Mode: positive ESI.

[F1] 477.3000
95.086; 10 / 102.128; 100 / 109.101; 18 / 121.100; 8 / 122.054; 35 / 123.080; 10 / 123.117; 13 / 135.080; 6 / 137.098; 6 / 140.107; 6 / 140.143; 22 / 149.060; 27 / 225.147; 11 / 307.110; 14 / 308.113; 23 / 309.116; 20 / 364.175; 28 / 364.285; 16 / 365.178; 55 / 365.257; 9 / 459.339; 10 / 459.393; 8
By mass alone: 140.143 C9H18N+, 123.117 C9H15+, 109.101 C8H13+, 102.128 C6H16N+, 95.086 C7H11+. Eluted at 18.6 min.

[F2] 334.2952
91.054; 74 C7H7+ / 92.057; 37 / 95.085; 46 C7H11+ / 107.085; 14 C8H11+ / 109.101; 44 C8H13+ / 111.116; 21 C8H15+ / 113.059; 64 C6H9O2+ / 121.101; 24 C9H13+ / 123.117; 52 C9H15+ / 131.070; 38 C6H11O3+ / 135.081; 14 C9H11O+ / 135.116; 22 C10H15+ / 136.075; 30 / 137.095; 13 C9H13O+ / 163.148; 15 C12H19+ / 240.267; 35 C16H34N+ (C2H6O4 lost) / 241.271; 100 / 242.276; 17 / 306.178; 22 / 316.261; 34 / 316.302; 15 / 317.283; 33
Tentative composition C18H40NO4+. The call may need more than this one scan. Confidence 0.62. Eluted at 19.0 min.

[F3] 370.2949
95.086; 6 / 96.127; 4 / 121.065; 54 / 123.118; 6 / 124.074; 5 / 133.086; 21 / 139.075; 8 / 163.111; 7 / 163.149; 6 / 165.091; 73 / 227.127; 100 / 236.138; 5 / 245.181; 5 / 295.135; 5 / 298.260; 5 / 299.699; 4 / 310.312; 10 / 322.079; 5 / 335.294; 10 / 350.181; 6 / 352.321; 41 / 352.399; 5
Candidate ion formulas, none certain: C21H40NO4+, score 0.79. Under C21H40NO4+: main product ions: 227.127 C12H19O4+, 165.091 C10H13O2+, 163.149 C12H19+, 163.111 C11H15O+, 139.075 C8H11O2+, 123.118 C9H15+, 121.065 C8H9O+, 95.086 C7H11+. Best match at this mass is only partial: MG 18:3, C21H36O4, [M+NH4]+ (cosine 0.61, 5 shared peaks). Eluted at 18.7 min.

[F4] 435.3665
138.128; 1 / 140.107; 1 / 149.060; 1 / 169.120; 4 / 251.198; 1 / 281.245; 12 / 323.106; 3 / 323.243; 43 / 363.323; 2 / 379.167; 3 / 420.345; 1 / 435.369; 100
Candidate ion formulas, none certain: C25H47N4O2+, score 0.12. Eluted at 18.6 min.

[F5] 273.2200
95.086; 14 C7H11+ / 107.049; 8 C7H7O+ / 109.101; 3 / 123.117; 2 / 135.080; 100 C9H11O+ / 149.060; 6 / 149.096; 17 C10H13O+ / 151.148; 5 C11H19+ / 156.175; 4 / 161.096; 5 C11H13O+ / 163.111; 7 C11H15O+ / 175.112; 9 C12H15O+ (C7H14 lost) / 177.127; 22 C12H17O+ (C7H12 lost) / 189.127; 8 C13H17O+ (C6H12 lost) / 191.143; 3 / 203.106; 3 / 203.143; 8 C14H19O+ (C5H10 lost) / 217.122; 16 / 217.158; 13 C15H21O+ (C4H8 lost) / 231.174; 3 / 255.174; 5 / 273.221; 75 C19H29O+ precursor
Ion C19H29O+, likely [M+H]+ of C19H28O; structure open. Confidence 0.84. Eluted at 18.3 min.

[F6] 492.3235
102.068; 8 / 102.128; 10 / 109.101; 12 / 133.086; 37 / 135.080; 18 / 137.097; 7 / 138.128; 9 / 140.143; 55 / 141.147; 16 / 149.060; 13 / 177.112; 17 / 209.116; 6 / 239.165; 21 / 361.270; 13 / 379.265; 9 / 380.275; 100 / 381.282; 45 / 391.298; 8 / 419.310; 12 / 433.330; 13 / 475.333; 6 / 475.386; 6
Tentative composition C28H47NO4P+. This ion alone may not settle the call. Eluted at 18.5 min.

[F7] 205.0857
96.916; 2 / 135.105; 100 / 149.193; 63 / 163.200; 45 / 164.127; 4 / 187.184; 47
The ion is C12H13O3+. This scan alone may not settle the call. Much of the strong signal is not assigned to this ion. Eluted at 18.7 min.

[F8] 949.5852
99.044; 2 / 133.086; 4 / 251.047; 4 / 255.231; 31 C16H31O2+ / 256.235; 28 / 257.238; 8 / 307.109; 22 / 363.171; 100 / 419.234; 28 / 475.296; 5
Tentative composition C56H87O8P2+. Confidence 0.83. Eluted at 18.7 min.
Possible structures for C28H43O4P [2M+H]+ (probability): 0.30 bis(2,4-ditert-butylphenyl) hydrogen phosphate, CC(C)(C)c1ccc(OP(=O)(O)Oc2ccc(C(C)(C)C)cc2C(C)(C)C)c(C(C)(C)C)c1; 0.08 bis(2,6-ditert-butylphenyl) hydrogen phosphate, CC(C)(C)c1cccc(C(C)(C)C)c1OP(=O)(O)Oc1c(C(C)(C)C)cccc1C(C)(C)C; 0.04 bis(2,3-ditert-butylphenyl) hydrogen phosphate, CC(C)(C)c1cccc(OP(=O)(O)Oc2cccc(C(C)(C)C)c2C(C)(C)C)c1C(C)(C)C; 0.58 not listed

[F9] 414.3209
99.080; 10 C6H11O+ / 103.075; 49 C5H11O2+ / 109.101; 9 C8H13+ / 121.064; 35 C8H9O+ / 123.080; 9 C8H11O+ / 123.116; 11 C9H15+ / 133.086; 16 / 140.110; 9 / 140.143; 100 C9H18N+ / 141.147; 16 / 147.101; 11 C7H15O3+ / 149.059; 11 C9H9O2+ / 165.091; 36 C10H13O2+ / 182.191; 11 C12H24N+ / 209.117; 14 C12H17O3+ / 213.160; 17 / 215.083; 12 / 227.271; 8 / 271.153; 47 C14H23O5+ / 285.170; 19 C15H25O5+ / 342.244; 10 / 378.375; 11
Tentative composition C23H44NO5+. This scan alone may not settle the call. Confidence 0.89. Eluted at 18.2 min.

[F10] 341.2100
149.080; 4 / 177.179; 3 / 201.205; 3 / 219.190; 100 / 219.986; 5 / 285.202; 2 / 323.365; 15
The ion is C22H29O3+. This scan alone may not settle the call. Much of the strong signal is not assigned to this ion. Eluted at 19.0 min.

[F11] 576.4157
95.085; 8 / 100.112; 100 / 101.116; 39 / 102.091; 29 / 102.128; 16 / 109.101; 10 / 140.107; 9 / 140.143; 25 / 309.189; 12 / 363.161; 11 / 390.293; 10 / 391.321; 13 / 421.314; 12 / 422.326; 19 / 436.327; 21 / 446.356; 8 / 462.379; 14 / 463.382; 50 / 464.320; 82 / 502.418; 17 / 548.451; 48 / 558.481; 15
Mass differences fit C2H2O3 to 502.418. By mass alone: 140.143 C9H18N+, 109.101 C8H13+, 102.128 C6H16N+, 100.112 C6H14N+. Eluted at 19.1 min.

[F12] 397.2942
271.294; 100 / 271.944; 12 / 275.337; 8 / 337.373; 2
The ion is C23H41O5+. This scan alone may not settle the call. Much of the strong signal is not assigned to this ion. Eluted at 18.5 min.

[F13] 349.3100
95.086; 25 C7H11+ / 97.065; 28 C6H9O+ / 97.101; 17 C7H13+ / 107.086; 9 C8H11+ / 109.101; 64 C8H13+ / 111.117; 24 C8H15+ / 119.086; 10 C9H11+ / 121.101; 10 C9H13+ / 123.080; 17 C8H11O+ / 123.117; 40 C9H15+ / 125.096; 17 C8H13O+ / 125.132; 10 C9H17+ / 127.112; 12 C8H15O+ / 135.117; 7 C10H15+ / 137.132; 24 C10H17+ / 149.059; 8 / 149.132; 17 C11H17+ / 151.148; 29 C11H19+ / 165.163; 11 C12H21+ / 191.179; 8 C14H23+ / 237.145; 74 / 349.309; 100 C23H41O2+ precursor
The ion is C23H41O2+. Confidence 0.97. Eluted at 18.2 min.

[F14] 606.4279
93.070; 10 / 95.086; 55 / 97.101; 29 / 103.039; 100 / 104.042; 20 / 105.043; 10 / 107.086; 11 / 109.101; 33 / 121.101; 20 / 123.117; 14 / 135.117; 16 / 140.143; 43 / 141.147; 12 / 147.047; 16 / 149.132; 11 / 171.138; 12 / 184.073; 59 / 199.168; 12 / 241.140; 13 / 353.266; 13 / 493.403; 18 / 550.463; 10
By mass alone: 149.132 C11H17+, 140.143 C9H18N+, 135.117 C10H15+, 123.117 C9H15+, 121.101 C9H13+, 109.101 C8H13+, 107.086 C8H11+, 103.039 C4H7O3+, 97.101 C7H13+, 95.086 C7H11+, 93.070 C7H9+. Eluted at 19.1 min.

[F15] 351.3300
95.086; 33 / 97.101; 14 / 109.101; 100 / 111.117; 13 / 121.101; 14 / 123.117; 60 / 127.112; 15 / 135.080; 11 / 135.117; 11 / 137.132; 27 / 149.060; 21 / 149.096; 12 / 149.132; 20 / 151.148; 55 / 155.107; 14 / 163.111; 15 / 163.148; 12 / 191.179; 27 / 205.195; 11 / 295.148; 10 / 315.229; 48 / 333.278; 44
By mass alone: 151.148 C11H19+, 149.132 C11H17+, 137.132 C10H17+, 135.117 C10H15+, 123.117 C9H15+, 121.101 C9H13+, 111.117 C8H15+, 109.101 C8H13+, 97.101 C7H13+, 95.086 C7H11+. Eluted at 18.3 min.

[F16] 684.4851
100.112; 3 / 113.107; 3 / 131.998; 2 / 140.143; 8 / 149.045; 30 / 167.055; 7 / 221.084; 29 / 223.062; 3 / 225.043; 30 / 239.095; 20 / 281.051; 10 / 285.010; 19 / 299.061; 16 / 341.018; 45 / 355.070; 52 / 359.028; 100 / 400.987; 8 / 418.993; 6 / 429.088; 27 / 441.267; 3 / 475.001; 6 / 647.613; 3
Likely siloxane background ion. Confidence 0.95. Eluted at 18.8 min.

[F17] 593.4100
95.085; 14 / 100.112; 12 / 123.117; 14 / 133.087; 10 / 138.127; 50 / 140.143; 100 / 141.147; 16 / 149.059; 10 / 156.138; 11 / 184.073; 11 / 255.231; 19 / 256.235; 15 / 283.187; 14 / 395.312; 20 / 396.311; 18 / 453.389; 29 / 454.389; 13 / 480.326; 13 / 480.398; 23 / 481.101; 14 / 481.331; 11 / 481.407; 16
By mass alone: 140.143 C9H18N+, 123.117 C9H15+, 100.112 C6H14N+, 95.085 C7H11+. Eluted at 18.9 min.

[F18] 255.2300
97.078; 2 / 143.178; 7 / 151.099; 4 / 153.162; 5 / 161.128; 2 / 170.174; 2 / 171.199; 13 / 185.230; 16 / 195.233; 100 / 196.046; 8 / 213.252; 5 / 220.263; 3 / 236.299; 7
Tentative composition C16H31O2+. This scan alone may not settle the call. Eluted at 19.1 min.

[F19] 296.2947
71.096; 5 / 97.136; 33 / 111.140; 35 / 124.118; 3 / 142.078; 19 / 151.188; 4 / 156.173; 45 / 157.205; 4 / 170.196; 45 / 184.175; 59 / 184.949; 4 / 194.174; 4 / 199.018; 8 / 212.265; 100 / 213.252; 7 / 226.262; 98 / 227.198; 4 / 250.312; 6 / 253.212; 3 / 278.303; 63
Tentative composition C19H38NO+. This scan alone may not settle the call. Much of the strong signal is not assigned to this ion. Eluted at 18.2 min.

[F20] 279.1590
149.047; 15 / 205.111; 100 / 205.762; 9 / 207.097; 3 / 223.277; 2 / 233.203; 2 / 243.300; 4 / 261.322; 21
The ion is C16H23O4+. This scan alone may not settle the call. Much of the strong signal is not assigned to this ion. Eluted at 18.6 min.

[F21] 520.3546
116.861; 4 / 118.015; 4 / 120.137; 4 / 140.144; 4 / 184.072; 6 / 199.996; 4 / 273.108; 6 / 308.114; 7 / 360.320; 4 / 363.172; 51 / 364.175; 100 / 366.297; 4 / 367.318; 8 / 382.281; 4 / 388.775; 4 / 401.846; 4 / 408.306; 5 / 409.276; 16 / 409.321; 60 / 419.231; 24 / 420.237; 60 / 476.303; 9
Tentative composition C30H51NO4P+. This scan alone may not settle the call. Eluted at 18.9 min.

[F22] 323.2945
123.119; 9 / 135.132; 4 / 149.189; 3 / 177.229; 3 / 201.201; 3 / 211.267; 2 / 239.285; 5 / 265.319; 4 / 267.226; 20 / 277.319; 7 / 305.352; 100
The ion is C21H39O2+. This scan alone may not settle the call. Much of the strong signal is not assigned to this ion. Eluted at 19.1 min.

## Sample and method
Species: Homo sapiens
Instrument: LTQ Orbitrap Velos
Study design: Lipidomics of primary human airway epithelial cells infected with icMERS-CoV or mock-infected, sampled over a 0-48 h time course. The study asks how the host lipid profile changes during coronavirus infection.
Sample metadata: time: 36 h; treatment: mock infection; material: primary human airway epithelial cells; method: lipidomics LC-MS/MS positive mode, HSS T3 column, LTQ Orbitrap Velos
Dataset: Primary human airway epithelial cells lipidome response to an icMERS coronavirus MHAE003
Tags: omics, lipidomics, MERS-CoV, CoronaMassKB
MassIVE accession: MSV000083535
